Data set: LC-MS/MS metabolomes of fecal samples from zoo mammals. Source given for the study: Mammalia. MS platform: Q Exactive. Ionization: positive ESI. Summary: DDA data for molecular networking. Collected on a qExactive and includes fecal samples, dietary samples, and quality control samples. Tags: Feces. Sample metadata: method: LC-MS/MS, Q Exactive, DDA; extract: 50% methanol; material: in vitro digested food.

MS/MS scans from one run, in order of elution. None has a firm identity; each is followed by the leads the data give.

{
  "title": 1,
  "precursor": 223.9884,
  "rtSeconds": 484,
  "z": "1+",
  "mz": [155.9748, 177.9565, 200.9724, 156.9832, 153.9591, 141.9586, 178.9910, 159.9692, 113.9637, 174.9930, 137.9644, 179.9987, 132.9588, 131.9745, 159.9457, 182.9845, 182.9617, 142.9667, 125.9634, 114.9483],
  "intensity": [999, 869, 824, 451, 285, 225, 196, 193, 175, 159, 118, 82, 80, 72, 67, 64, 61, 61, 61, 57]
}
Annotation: Reads as inorganic or metal-containing ion.

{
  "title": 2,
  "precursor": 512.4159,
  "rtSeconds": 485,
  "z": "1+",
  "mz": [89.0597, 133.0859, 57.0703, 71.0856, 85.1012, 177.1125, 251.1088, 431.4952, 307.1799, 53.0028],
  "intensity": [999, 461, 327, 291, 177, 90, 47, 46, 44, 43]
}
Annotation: [M+NH4]+ of C26H54O8; a weak lead is Dodecylheptaglycol, CCCCCCCCCCCCOCCOCCOCCOCCOCCOCCOCCO or something close to it. Class: Organooxygen compounds.
Chance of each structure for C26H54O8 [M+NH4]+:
  Dodecylheptaglycol, CCCCCCCCCCCCOCCOCCOCCOCCOCCOCCOCCO, p=0.52
  something else, p=0.48
Peak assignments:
  53.0028: C3HO+
  57.0703: C4H9+
  71.0856: C5H11+
  85.1012: C6H13+
  89.0597: C4H9O2+
  133.0859: C6H13O3+
  177.1125: C8H17O4+

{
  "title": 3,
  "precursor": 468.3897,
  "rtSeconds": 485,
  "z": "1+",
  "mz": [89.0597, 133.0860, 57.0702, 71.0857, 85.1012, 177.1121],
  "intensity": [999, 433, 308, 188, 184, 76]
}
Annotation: [M+NH4]+ of C24H50O7; a weak lead is Hexaethylene glycol monododecyl ether, CCCCCCCCCCCCOCCOCCOCCOCCOCCOCCO or something close to it. Class: Organooxygen compounds.
Chance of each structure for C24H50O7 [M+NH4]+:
  Hexaethylene glycol monododecyl ether, CCCCCCCCCCCCOCCOCCOCCOCCOCCOCCO, p=0.56
  something else, p=0.44
Peak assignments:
  57.0702: C4H9+
  71.0857: C5H11+
  85.1012: C6H13+

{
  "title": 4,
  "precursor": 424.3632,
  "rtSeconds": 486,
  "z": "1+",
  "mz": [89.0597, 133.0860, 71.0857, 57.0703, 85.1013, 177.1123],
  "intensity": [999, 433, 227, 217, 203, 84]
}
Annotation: [M+NH4]+ of C22H46O6; a weak lead is Laureth-5, CCCCCCCCCCCCOCCOCCOCCOCCOCCO or something close to it. Class: Organooxygen compounds.
Chance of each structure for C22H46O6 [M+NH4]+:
  Laureth-5, CCCCCCCCCCCCOCCOCCOCCOCCOCCO, p=0.68
  CCCCCC(C)CCCCCOCCOCCOCCOCCOCCO, p=0.07
  CCCCCCCCC(C)CCOCCOCCOCCOCCOCCO, p=0.06
  CCCCCCC(C)CCCCOCCOCCOCCOCCOCCO, p=0.03
  something else, p=0.16
Peak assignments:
  57.0703: C4H9+
  71.0857: C5H11+
  85.1013: C6H13+

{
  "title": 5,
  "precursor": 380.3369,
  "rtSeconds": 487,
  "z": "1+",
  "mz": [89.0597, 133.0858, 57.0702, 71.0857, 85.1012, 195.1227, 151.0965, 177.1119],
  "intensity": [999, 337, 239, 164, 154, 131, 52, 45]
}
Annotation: Likely 3,6,9,12-Tetraoxatetracosan-1-ol, CCCCCCCCCCCCOCCOCCOCCOCCO or a close isomer (C20H42O5, [M+NH4]+). Class: Organooxygen compounds.
Chance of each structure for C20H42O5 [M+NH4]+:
  3,6,9,12-Tetraoxatetracosan-1-ol, CCCCCCCCCCCCOCCOCCOCCOCCO, p=0.81
  2-[2-[2-[2-(5-methylundecoxy)ethoxy]ethoxy]ethoxy]ethanol, CCCCCCC(C)CCCCOCCOCCOCCOCCO, p=0.05
  something else, p=0.14
Peak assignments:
  57.0702: C4H9+
  71.0857: C5H11+
  85.1012: C6H13+
  151.0965: C6H15O4+
  195.1227: C8H19O5+

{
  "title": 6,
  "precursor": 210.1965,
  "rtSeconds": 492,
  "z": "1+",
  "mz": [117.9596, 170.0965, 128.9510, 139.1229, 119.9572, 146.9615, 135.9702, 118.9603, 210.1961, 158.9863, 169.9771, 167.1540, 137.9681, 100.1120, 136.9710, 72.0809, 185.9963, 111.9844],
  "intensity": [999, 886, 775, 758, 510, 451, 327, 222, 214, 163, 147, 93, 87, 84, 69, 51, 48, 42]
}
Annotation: Best ion formula, uncertain: C12H24N3+. The call may need more than this one scan. Much of the strong signal is not assigned to this ion.

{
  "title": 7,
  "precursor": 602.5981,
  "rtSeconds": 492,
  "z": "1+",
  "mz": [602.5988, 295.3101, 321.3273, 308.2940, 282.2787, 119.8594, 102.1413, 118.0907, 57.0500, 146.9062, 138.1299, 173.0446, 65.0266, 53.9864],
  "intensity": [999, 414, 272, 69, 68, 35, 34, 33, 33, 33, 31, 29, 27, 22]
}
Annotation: By mass alone: 173.0446 C7H9O5+. Candidate ion formulas, none certain: C39H76N3O+, score 0.13.

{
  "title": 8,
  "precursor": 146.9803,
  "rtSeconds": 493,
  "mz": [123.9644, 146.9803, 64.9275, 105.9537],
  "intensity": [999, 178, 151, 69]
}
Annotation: Likely magnesium adduct ion: MgC2H4N2O2Cl+.

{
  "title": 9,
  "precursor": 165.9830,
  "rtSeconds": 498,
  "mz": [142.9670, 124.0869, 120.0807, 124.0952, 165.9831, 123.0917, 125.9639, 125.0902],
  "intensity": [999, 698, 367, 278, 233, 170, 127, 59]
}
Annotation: Likely iron adduct ion: FeC5H6N2O+.

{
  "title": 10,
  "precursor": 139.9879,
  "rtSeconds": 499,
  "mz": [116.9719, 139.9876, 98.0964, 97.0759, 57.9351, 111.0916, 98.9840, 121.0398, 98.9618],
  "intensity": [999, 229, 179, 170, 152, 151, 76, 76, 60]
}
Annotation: Reads as inorganic or metal-containing ion. This scan alone may not settle the call.

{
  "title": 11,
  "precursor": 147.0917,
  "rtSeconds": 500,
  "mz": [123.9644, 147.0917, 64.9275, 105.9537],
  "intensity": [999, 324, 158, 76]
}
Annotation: Reads as inorganic or metal-containing ion.

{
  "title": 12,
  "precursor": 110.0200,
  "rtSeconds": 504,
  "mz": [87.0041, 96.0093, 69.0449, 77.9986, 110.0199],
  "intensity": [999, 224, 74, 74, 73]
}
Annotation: Likely magnesium adduct ion: MgC2H4N3O+. This scan alone may not settle the call.

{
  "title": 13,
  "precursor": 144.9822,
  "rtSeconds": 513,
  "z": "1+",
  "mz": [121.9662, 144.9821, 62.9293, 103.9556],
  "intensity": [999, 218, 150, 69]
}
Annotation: Reads as inorganic or metal-containing ion.

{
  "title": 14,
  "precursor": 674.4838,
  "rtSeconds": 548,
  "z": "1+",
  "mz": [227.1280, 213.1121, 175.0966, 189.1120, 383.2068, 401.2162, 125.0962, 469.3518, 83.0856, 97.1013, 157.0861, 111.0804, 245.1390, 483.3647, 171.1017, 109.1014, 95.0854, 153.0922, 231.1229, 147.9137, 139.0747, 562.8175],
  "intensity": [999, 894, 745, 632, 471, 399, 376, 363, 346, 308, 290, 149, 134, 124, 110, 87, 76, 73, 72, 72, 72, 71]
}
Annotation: Best ion formula, uncertain: C36H68NO10+.
Peak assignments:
  83.0856: C6H11+
  95.0854: C7H11+
  97.1013: C7H13+
  109.1014: C8H13+
  111.0804: C7H11O+
  125.0962: C8H13O+
  139.0747: C8H11O2+
  157.0861: C8H13O3+
  171.1017: C9H15O3+
  175.0966: C8H15O4+
  189.1120: C9H17O4+
  213.1121: C11H17O4+
  227.1280: C12H19O4+
  231.1229: C11H19O5+
  245.1390: C12H21O5+
  401.2162: C20H33O8+
  469.3518: C27H49O6+

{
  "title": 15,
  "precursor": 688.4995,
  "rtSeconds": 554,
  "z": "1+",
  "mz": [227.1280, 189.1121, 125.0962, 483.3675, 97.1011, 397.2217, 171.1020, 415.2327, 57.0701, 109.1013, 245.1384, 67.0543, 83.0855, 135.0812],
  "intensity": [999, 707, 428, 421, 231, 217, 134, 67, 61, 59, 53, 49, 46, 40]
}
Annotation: Best ion formula, uncertain: C37H70NO10+.
Peak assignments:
  57.0701: C4H9+
  67.0543: C5H7+
  83.0855: C6H11+
  97.1011: C7H13+
  109.1013: C8H13+
  125.0962: C8H13O+
  135.0812: C9H11O+
  171.1020: C9H15O3+
  189.1121: C9H17O4+
  227.1280: C12H19O4+
  245.1384: C12H21O5+
  415.2327: C21H35O8+
  483.3675: C28H51O6+
